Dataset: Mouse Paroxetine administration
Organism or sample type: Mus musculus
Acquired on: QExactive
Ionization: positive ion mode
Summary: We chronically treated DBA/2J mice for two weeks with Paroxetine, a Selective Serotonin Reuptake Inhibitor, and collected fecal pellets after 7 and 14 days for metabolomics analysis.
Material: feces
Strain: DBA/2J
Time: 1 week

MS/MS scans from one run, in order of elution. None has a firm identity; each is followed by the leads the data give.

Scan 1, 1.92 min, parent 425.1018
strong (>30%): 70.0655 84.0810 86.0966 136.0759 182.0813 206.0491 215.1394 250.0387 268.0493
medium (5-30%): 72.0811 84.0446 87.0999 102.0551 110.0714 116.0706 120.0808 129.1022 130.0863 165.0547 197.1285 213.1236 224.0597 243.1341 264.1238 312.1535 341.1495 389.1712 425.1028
Small ions: 120.0808 C8H10N+, 116.0706 C5H10NO2+, 102.0551 C4H8NO2+, 86.0966 C5H12N+, 84.0810 C5H10N+, 84.0446 C4H6NO+, 72.0811 C4H10N+, 70.0655 C4H8N+. Candidate ion formulas, none certain: C18H21N2O8S+ (92% of fragment height).

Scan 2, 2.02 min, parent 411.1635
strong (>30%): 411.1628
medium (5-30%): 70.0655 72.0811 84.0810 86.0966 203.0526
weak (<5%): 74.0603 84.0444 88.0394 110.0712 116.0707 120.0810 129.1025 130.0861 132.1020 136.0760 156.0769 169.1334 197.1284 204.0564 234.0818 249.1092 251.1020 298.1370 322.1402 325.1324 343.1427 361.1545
Neutral losses: C6H10O5 to 249.1092. Small ions: 136.0760 C8H10NO+, 129.1025 C6H13N2O+, 120.0810 C8H10N+, 116.0707 C5H10NO2+, 110.0712 C5H8N3+, 88.0394 C3H6NO2+, 86.0966 C5H12N+, 84.0810 C5H10N+, 84.0444 C4H6NO+, 74.0603 C3H8NO+, 72.0811 C4H10N+, 70.0655 C4H8N+.

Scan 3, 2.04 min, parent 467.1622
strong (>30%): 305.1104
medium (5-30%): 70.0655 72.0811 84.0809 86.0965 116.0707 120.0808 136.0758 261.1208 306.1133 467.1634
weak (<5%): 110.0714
Neutral losses: C6H10O5 to 305.1104. Small ions: 120.0808 C8H10N+, 116.0707 C5H10NO2+, 86.0965 C5H12N+, 84.0809 C5H10N+, 72.0811 C4H10N+, 70.0655 C4H8N+. Candidate ion formulas, none certain: C16H27N4O12+ (97% of fragment height).

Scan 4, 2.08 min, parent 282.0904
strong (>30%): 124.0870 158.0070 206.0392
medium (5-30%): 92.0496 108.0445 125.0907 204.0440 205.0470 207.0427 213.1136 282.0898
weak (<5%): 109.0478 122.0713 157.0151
Candidate ion formulas, none certain: C12H16N3O3S+ (82% of fragment height). Top candidate: [M+H]+ of C12H15N3O3S. Assuming C12H16N3O3S+: fragment formulas: 206.0392 C9H8N3OS+, 204.0440 C6H10N3O3S+, 124.0870 C6H10N3+, 122.0713 C6H8N3+, 108.0445 C6H6NO+, 92.0496 C6H6N+.

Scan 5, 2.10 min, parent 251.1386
strong (>30%): 145.0286 177.0548 [C10H9O3+ loss of C3H10N2]
medium (5-30%): 70.0656 [C4H8N+ loss of C9H11NO3] 78.9674 84.0810 [C5H10N+ loss of C8H9NO3] 86.0966 [C5H12N+ loss of C8H7NO3] 94.0653 [C6H8N+ loss of C7H11NO3] 101.1076 [C5H13N2+ loss of C8H6O3] 104.1071 [C5H14NO+ loss of C8H5NO2] 120.0810 [C8H10N+ loss of C5H9NO3] 127.1229 [C7H15N2+ loss of C6H4O3] 130.0863 [C6H12NO2+ loss of C7H7NO] 132.1018 [C6H14NO2+ loss of C7H5NO] 134.0965 [C9H12N+ loss of C4H7NO3] 146.0967 [C10H12N+ loss of C3H7NO3] 148.1122 [C10H14N+ loss of C3H5NO3] 150.9885 157.0974 [C7H13N2O2+ loss of C6H6O] 168.0153 192.1020 [C11H14NO2+ loss of C2H5NO] 229.0385 251.1401 [C13H19N2O3+ (precursor)]
weak (<5%): 171.1139 [C8H15N2O2+ loss of C5H4O] 185.0486 203.0850
Tentative composition C13H19N2O3+. Estimated probability 0.67.
Structure candidates for C13H18N2O3 [M+H]+, most likely first: COc1cc(C=CC(=O)NCCCN)ccc1O: 0.32; none of these: 0.68

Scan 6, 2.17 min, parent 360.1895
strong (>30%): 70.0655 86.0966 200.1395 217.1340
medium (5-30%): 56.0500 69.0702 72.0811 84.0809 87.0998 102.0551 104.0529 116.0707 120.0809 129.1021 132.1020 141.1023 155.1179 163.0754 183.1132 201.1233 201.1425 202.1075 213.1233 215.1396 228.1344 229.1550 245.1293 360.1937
Small ions: 120.0809 C8H10N+, 116.0707 C5H10NO2+, 102.0551 C4H8NO2+, 86.0966 C5H12N+, 84.0809 C5H10N+, 72.0811 C4H10N+, 70.0655 C4H8N+, 69.0702 C5H9+, 56.0500 C3H6N+.

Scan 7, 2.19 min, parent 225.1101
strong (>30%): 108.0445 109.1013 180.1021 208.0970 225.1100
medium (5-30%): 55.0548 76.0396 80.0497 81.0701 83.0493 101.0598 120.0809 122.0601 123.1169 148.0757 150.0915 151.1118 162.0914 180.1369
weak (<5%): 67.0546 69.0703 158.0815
Small ions: 123.1169 C9H15+, 120.0809 C8H10N+, 109.1013 C8H13+, 83.0493 C5H7O+, 81.0701 C6H9+, 80.0497 C5H6N+, 76.0396 C2H6NO2+, 55.0548 C4H7+.

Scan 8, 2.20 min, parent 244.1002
strong (>30%): 86.0966 [C5H12N+ loss of C6H6O3S] 95.0731 181.1099 [C10H15NO2+•] 244.1001 [C11H18NO3S+ (precursor)]
medium (5-30%): 69.0703 [C5H9+ loss of C6H9NO3S] 72.0811 [C4H10N+ loss of C7H8O3S] 94.0652 [C6H8N+ loss of C5H10O3S] 109.1014 [C8H13+ loss of C3H5NO3S] 120.0808 [C8H10N+ loss of C3H8O3S] 132.1021 [C6H14NO2+ loss of C5H4OS] 135.1044 [C9H13N+•] 160.1122 [C11H14N+ loss of H4O3S] 163.0992 166.0863 [C9H12NO2+ loss of C2H6OS] 182.1133 187.1231 215.1184 226.0900 [C11H16NO2S+ loss of H2O] 227.0968 [C11H17NO2S+•]
weak (<5%): 84.0810 [C5H10N+ loss of C6H8O3S] 150.0912 [C9H12NO+ loss of C2H6O2S] 198.0942 [C10H16NOS+ loss of CH2O2]
Ion C11H18NO3S+, likely [M+H]+ of C11H17NO3S; structure open. Estimated probability 0.80.
